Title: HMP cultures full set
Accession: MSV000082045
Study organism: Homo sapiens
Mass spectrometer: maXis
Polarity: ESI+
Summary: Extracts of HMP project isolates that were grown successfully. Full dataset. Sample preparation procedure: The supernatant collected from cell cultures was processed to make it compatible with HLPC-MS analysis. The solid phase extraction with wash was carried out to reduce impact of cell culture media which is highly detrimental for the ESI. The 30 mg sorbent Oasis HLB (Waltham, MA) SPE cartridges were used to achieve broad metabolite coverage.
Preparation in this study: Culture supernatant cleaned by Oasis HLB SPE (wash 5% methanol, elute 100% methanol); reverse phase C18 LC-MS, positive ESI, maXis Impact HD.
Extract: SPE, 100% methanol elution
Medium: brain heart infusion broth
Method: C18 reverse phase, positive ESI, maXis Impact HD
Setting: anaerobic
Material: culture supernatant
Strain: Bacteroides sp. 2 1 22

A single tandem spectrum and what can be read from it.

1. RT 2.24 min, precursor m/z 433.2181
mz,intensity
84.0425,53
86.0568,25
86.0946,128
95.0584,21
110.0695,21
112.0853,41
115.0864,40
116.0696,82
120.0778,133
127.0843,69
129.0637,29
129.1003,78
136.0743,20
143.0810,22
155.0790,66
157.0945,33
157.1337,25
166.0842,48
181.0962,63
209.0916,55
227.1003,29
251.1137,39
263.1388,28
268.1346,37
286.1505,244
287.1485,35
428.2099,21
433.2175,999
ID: C20H29N6O5+; most likely C20H28N6O5 as [M+H]+. No structure assigned. A better scan would help confirm this.
Possible structures (probability): N=C(N)NCCCC(NC(=O)C1CCC(=O)N1)C(=O)NC(Cc1ccccc1)C(=O)O as [M+H]+ (in silico): 0.11; Glu-Arg-Phe, NC(N)=NCCCC(NC(=O)C(N)CCC(=O)O)C(=O)NC(Cc1ccccc1)C(=O)O as [M+H-H2O]+: 0.03; none of these: 0.86
Annotated peaks: 115.0864 C5H11N2O+; 116.0696 C5H10NO2+; 143.0810 C6H11N2O2+; 155.0790 C5H9N5O+•; 157.1337 C8H17N2O+; 181.0962 C9H13N2O2+; 209.0916 C10H13N2O3+; 251.1137 C11H15N4O3+ (C9H14N2O2 lost); 263.1388 C14H19N2O3+ (C6H10N4O2 lost); 286.1505 C11H20N5O4+ (C9H9NO lost); 287.1485 C15H19N4O2+ (C5H10N2O3 lost); 433.2175 C20H29N6O5+ precursor
